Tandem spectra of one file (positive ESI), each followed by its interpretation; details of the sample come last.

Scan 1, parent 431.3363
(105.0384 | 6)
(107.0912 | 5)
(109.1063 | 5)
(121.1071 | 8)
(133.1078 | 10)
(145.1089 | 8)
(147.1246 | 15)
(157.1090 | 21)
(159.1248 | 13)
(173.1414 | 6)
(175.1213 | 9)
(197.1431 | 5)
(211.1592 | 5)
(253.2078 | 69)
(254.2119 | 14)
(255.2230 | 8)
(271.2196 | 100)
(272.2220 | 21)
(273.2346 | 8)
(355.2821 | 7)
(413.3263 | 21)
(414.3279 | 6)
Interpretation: Neutral losses: H2O to 413.3263. Fragments with one fitting formula: 147.1246 C5H15N4O+. Eluted at 6.7 min.

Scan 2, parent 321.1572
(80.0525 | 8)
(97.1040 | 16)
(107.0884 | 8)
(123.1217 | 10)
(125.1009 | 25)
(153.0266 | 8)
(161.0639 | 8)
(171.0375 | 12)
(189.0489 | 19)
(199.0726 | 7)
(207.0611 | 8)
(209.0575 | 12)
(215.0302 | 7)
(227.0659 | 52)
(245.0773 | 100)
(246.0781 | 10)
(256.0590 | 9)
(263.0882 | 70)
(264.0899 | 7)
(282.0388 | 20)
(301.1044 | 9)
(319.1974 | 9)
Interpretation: Reads as metal adduct ion. Eluted at 5.8 min.

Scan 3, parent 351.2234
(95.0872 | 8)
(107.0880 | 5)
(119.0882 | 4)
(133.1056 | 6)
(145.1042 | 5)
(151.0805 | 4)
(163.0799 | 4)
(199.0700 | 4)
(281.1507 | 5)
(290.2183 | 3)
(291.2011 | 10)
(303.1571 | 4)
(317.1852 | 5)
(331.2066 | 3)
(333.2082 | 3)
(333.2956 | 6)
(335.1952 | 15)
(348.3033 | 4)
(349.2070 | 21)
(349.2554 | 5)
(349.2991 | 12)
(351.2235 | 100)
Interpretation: Neutral losses: C2H4O2 to 291.2011. Fragments with one fitting formula: 95.0872 C7H11+. Eluted at 5.5 min.

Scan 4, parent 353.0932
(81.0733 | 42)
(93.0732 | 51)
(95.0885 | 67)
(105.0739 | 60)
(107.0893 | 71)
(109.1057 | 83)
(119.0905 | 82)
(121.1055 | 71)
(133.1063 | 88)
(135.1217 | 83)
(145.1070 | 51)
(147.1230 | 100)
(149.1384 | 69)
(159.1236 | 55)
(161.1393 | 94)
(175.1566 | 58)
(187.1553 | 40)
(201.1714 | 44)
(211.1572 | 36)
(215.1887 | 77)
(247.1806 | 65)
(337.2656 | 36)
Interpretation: Fragments with one fitting formula: 161.1393 C6H17N4O+, 149.1384 C5H17N4O+, 147.1230 C5H15N4O+. Eluted at 6.0 min.

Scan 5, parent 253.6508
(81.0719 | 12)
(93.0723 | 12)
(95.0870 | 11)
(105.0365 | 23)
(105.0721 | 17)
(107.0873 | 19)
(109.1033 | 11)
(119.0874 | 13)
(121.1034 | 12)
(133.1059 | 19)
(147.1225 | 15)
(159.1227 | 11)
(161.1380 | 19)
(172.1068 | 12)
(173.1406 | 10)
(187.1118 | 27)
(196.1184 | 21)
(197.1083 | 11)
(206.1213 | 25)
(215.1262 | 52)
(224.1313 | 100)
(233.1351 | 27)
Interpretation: Not annotated. Eluted at 5.6 min.

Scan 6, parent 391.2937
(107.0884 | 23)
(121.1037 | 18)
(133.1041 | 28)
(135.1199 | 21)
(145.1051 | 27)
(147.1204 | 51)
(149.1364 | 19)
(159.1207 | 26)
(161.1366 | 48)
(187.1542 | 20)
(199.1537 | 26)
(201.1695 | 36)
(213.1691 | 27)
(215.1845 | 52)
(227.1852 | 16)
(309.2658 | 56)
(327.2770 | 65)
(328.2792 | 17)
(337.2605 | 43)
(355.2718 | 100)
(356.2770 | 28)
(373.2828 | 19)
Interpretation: Neutral losses: H2O to 373.2828, 2 H2O to 355.2718, 3 H2O to 337.2605, CH2O2 + H2O to 327.2770. Eluted at 5.4 min.

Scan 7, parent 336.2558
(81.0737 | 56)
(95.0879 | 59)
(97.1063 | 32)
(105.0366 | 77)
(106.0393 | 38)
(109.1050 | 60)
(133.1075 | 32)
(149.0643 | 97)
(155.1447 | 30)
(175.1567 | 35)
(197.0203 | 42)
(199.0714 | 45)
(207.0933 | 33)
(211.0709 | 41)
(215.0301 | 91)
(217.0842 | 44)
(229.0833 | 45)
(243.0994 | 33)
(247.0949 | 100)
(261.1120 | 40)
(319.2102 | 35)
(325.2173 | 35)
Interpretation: Best ion formula, uncertain: C20H34NO3+. Much of the strong signal is not assigned to this ion. Eluted at 6.2 min.

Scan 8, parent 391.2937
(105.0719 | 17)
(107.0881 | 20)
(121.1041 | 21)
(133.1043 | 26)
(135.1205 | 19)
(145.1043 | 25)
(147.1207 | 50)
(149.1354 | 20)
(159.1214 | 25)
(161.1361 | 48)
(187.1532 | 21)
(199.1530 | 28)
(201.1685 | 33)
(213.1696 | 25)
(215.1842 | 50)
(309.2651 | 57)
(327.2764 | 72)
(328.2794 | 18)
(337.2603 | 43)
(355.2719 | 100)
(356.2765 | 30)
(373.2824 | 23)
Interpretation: Neutral losses: H2O to 373.2824, 2 H2O to 355.2719, 3 H2O to 337.2603, CH2O2 + H2O to 327.2764. Eluted at 5.4 min.

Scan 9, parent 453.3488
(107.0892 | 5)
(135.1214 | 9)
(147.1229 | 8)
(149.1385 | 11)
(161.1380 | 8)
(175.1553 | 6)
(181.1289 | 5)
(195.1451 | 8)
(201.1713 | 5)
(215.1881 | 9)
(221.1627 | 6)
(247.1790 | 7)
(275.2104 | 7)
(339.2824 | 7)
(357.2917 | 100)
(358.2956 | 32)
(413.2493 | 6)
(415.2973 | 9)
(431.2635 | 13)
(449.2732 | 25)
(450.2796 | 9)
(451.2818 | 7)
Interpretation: Fragments with one fitting formula: 149.1385 C5H17N4O+, 147.1229 C5H15N4O+. Eluted at 5.9 min.

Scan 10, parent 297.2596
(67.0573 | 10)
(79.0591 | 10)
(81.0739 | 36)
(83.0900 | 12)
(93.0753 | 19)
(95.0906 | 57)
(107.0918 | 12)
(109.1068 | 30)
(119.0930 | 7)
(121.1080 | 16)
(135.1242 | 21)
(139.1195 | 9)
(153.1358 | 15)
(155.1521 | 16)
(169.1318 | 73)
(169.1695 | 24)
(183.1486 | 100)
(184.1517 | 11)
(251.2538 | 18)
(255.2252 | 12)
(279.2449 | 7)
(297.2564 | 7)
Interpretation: Neutral losses: CH2O2 to 251.2538. Eluted at 7.0 min.

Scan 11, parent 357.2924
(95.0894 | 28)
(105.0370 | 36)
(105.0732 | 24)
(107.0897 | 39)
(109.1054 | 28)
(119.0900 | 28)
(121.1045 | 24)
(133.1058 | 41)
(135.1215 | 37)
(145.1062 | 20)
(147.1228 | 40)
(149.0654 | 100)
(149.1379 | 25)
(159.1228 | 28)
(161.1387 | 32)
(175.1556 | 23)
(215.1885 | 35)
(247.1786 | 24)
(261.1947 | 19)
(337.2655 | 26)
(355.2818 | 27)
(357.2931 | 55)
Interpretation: Fragments with one fitting formula: 161.1387 C6H17N4O+, 149.1379 C5H17N4O+, 147.1228 C5H15N4O+. Eluted at 6.0 min.

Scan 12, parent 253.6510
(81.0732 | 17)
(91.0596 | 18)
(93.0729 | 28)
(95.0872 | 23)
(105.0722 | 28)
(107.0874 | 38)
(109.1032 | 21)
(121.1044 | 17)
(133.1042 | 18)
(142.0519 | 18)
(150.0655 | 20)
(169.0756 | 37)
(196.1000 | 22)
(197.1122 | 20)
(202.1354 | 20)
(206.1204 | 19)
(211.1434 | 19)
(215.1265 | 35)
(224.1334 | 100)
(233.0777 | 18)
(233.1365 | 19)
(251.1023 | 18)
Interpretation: Unknown. Eluted at 5.6 min.

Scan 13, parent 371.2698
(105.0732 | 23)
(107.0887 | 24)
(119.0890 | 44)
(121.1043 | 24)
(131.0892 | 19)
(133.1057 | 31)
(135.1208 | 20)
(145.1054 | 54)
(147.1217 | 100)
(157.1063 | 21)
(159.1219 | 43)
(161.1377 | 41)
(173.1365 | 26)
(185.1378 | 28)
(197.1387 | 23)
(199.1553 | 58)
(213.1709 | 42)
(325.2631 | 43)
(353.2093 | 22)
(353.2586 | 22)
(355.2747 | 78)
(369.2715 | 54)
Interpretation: Neutral losses: H2O to 353.2586, CH2O2 to 325.2631. Eluted at 5.7 min.

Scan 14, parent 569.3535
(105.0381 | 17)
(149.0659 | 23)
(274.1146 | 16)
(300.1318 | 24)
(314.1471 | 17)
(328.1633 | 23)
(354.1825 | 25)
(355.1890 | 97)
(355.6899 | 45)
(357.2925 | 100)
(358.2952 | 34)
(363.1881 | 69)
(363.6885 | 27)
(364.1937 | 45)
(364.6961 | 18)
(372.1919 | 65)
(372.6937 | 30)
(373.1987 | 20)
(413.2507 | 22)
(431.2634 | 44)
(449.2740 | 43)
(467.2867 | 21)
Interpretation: Unknown. Eluted at 6.0 min.

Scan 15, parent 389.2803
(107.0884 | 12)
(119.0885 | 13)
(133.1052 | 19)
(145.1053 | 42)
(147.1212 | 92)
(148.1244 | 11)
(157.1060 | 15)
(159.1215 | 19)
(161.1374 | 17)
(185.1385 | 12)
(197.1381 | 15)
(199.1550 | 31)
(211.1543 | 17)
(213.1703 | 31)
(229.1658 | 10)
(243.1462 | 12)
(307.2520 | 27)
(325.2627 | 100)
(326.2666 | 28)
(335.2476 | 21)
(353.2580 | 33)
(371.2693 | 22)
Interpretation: Neutral losses: H2O to 371.2693, 2 H2O to 353.2580, 3 H2O to 335.2476, CH2O2 + H2O to 325.2627. Eluted at 5.7 min.

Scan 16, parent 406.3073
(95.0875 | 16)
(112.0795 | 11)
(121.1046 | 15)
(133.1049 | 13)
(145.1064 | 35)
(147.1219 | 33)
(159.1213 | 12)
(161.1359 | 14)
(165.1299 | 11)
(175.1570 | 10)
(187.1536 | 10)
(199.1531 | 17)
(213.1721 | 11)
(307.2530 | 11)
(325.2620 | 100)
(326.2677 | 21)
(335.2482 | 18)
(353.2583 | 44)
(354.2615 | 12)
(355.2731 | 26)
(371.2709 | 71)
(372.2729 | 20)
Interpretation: Ranked ion formulas (unconfirmed): C23H40N3O3+, score 0.13. Neutral losses: H2O + NH3 to 371.2709. Eluted at 5.7 min.

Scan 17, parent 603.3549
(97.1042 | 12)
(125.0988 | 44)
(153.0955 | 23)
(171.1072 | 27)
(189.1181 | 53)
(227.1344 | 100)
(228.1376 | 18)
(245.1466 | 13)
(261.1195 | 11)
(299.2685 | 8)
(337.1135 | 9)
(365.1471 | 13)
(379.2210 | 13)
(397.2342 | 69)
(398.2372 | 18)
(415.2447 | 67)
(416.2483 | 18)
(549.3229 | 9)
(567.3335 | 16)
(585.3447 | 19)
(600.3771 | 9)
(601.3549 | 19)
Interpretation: Neutral losses: H2O to 585.3447, 2 H2O to 567.3335. Eluted at 5.8 min.

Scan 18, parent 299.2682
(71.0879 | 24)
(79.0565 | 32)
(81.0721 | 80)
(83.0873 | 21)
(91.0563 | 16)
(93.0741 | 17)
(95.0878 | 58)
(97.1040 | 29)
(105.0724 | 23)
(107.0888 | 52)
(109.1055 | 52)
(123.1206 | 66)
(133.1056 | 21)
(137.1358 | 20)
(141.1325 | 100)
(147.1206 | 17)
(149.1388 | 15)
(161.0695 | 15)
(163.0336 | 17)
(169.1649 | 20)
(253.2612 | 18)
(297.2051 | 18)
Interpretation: Neutral losses: CH2O2 to 253.2612. Fragments with one fitting formula: 83.0873 C6H11+. Eluted at 7.3 min.

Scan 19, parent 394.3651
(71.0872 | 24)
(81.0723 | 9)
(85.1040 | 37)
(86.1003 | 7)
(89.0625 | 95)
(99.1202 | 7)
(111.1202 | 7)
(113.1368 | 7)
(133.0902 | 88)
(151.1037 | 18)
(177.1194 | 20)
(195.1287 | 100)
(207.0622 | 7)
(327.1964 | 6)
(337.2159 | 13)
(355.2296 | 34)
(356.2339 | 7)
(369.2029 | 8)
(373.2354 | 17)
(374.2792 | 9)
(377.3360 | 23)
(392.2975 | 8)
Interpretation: Neutral losses: NH3 to 377.3360. Fragments with one fitting formula: 71.0872 C5H11+. Eluted at 7.3 min.

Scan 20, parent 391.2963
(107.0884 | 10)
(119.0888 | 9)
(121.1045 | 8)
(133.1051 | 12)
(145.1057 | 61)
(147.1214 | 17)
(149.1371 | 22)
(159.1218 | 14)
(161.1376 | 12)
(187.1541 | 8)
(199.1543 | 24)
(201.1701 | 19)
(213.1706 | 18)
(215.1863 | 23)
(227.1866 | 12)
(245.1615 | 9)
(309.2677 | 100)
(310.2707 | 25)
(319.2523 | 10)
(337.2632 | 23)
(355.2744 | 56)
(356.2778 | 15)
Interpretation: Neutral losses: 2 H2O to 355.2744, 3 H2O to 337.2632. Eluted at 5.6 min.

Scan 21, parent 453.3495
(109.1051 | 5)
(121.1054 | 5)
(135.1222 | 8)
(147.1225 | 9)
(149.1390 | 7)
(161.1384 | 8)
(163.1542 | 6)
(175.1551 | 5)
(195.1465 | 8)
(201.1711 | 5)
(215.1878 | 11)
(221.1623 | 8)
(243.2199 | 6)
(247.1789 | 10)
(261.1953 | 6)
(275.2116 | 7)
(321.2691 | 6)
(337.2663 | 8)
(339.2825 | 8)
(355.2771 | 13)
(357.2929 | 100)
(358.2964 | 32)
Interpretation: Fragments with one fitting formula: 163.1542 C6H19N4O+, 149.1390 C5H17N4O+. Eluted at 5.9 min.

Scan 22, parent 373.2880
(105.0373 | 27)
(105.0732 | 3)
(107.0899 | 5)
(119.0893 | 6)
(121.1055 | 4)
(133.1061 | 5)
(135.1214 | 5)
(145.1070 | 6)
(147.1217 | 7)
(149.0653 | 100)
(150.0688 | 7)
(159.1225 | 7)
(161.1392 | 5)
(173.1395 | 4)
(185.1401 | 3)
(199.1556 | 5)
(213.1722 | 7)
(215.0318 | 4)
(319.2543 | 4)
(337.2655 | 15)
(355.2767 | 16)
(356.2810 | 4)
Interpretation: Neutral losses: H2O to 355.2767, 2 H2O to 337.2655. Fragments with one fitting formula: 161.1392 C6H17N4O+. Eluted at 6.0 min.

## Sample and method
Source: Homo sapiens
Mass spectrometer: impact
Study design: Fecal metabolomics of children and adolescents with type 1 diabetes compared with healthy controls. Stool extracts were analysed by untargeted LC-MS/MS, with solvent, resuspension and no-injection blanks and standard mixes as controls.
Sample metadata: method: C18 reverse phase, positive ESI, Bruker Maxis Impact; clinical group: type 1 diabetes; extract: methanol-water (1:1); material: feces
Title: SEED Grants - - Fecal
Keywords: GNPS, SEED Grants, Metabolomics, Fecal
